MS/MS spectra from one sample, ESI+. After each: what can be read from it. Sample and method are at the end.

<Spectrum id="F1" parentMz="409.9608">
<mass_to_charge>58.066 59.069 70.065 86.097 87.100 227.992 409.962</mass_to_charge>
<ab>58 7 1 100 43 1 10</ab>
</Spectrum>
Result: Small ions: 86.097 C5H12N+, 58.066 C3H8N+. No confident formula. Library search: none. Observed at 2.4 min.

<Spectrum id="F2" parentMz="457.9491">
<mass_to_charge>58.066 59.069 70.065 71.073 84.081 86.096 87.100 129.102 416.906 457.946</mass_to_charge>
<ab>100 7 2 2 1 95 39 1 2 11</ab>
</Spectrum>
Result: Small ions: 86.096 C5H12N+, 58.066 C3H8N+. No confident formula. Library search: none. Observed at 2.4 min.

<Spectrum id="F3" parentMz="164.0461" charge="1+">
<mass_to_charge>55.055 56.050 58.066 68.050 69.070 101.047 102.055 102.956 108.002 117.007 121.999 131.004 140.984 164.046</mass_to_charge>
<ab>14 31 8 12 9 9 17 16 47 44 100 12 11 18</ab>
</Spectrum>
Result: Precursor loses C3H6 to 121.999. Small ions: 102.055 C4H8NO2+, 69.070 C5H9+, 68.050 C4H6N+, 58.066 C3H8N+, 56.050 C3H6N+, 55.055 C4H7+. No confident formula. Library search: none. Observed at 2.4 min.

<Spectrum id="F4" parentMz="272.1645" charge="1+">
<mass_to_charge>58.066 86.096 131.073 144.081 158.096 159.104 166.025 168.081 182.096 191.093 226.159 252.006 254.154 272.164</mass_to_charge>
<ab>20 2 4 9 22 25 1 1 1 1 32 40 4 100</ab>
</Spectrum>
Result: Likely formula C17H21NO2 ([M+H]+, ion C17H22NO2+). Likely class: Indoles and derivatives. Observed at 2.5 min.
Peak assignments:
- m/z 272.164 C17H22NO2+ (precursor)
- m/z 254.154 C17H20NO+ (H2O lost)
- m/z 226.159 C16H20N+ (CH2O2 lost)
- m/z 159.104 C11H13N+•
- m/z 158.096 C11H12N+ (C6H10O2 lost)
- m/z 144.081 C10H10N+ (C7H12O2 lost)
- m/z 86.096 C5H12N+ (C12H10O2 lost)
- m/z 58.066 C3H8N+
Structure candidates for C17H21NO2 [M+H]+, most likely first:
- CCc1cccc2c3c([nH]c12)C(CC)(CC(=O)O)CC3 0.10
- something else 0.90

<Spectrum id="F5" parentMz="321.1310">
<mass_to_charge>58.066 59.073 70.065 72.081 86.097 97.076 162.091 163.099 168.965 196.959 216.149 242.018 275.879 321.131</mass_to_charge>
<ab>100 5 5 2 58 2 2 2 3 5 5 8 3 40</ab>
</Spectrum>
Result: Small ions: 86.097 C5H12N+, 70.065 C4H8N+, 58.066 C3H8N+. No confident formula. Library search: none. Observed at 2.4 min.

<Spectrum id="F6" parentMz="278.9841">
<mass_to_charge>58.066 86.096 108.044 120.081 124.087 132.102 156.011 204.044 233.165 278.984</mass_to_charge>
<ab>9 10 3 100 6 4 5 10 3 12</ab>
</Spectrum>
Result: Small ions: 58.066 C3H8N+. No confident formula. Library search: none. Observed at 2.5 min.

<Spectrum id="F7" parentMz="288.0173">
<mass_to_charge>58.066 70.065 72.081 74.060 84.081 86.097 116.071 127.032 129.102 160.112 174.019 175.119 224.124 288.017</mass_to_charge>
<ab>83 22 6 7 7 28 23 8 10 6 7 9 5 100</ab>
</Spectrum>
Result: Ion formula probably C10H10NO7S+. The call may need more than this one scan. Observed at 2.4 min.

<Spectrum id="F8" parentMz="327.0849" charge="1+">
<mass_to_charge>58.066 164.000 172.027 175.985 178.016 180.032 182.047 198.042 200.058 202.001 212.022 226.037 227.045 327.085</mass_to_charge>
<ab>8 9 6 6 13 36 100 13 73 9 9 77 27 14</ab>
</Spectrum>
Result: Precursor loses C5H7NO3 to 198.042. Small ions: 58.066 C3H8N+. No confident formula. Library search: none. Observed at 2.4 min.

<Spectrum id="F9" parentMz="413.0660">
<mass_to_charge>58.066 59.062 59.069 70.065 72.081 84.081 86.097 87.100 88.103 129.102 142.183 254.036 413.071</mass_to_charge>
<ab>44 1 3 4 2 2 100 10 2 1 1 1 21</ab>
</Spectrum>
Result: Small ions: 86.097 C5H12N+, 58.066 C3H8N+. Formula candidates: C16H17N2O9S+ (74% of fragment height). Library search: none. Observed at 2.4 min.

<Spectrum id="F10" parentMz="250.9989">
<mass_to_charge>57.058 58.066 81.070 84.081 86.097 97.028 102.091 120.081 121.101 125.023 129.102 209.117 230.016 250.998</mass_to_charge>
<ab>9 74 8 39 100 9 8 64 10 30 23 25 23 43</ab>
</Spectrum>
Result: Small ions: 125.023 C6H5O3+, 97.028 C5H5O2+. No confident formula. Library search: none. Observed at 2.4 min.

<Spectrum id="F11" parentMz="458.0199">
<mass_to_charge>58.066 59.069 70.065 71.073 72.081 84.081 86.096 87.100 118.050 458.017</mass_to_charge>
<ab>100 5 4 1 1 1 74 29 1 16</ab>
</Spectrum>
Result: Small ions: 86.096 C5H12N+, 58.066 C3H8N+. Formula candidates: C16H12NO15+ (76% of fragment height). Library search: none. Observed at 2.5 min.

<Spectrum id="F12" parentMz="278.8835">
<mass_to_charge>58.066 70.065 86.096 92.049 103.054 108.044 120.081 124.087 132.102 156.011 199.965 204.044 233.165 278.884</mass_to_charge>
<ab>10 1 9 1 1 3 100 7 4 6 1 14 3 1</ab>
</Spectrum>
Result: Small ions: 58.066 C3H8N+. No confident formula. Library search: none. Observed at 2.5 min.

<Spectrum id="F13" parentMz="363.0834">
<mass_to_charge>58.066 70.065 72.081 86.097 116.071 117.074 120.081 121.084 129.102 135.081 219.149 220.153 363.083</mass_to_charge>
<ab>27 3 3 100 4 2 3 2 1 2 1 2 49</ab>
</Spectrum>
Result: Formula candidates: C17H19N2O3S2+ (87% of fragment height); C16H15N2O8+ (84% of fragment height). Top candidate: [M+H]+ of C17H18N2O3S2. If C17H19N2O3S2+: main product ions: 86.097 C5H12N+, 58.066 C3H8N+. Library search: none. Observed at 2.5 min.

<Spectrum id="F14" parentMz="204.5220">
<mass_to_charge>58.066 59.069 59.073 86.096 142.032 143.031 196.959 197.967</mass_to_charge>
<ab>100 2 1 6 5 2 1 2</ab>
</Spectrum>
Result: No confident formula. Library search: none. Observed at 2.5 min.

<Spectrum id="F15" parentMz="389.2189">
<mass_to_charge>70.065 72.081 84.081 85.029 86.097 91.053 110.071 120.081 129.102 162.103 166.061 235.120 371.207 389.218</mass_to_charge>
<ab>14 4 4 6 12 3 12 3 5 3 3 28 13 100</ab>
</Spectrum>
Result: Formula candidates: C20H29N4O4+ (79% of fragment height). Top candidate: [M+H]+ of C20H28N4O4. If C20H29N4O4+: main product ions: 371.207 C20H27N4O3+, 235.120 C11H15N4O2+, 166.061 C7H8N3O2+, 162.103 C9H12N3+, 129.102 C6H13N2O+, 120.081 C8H10N+, 110.071 C5H8N3+, 91.053 C7H7+, 86.097 C5H12N+, 85.029 C4H5O2+, 84.081 C5H10N+, 72.081 C4H10N+, 70.065 C4H8N+. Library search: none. Observed at 2.4 min.

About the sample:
Source given for the study: environmental samples
MS platform: Q Exactive
Study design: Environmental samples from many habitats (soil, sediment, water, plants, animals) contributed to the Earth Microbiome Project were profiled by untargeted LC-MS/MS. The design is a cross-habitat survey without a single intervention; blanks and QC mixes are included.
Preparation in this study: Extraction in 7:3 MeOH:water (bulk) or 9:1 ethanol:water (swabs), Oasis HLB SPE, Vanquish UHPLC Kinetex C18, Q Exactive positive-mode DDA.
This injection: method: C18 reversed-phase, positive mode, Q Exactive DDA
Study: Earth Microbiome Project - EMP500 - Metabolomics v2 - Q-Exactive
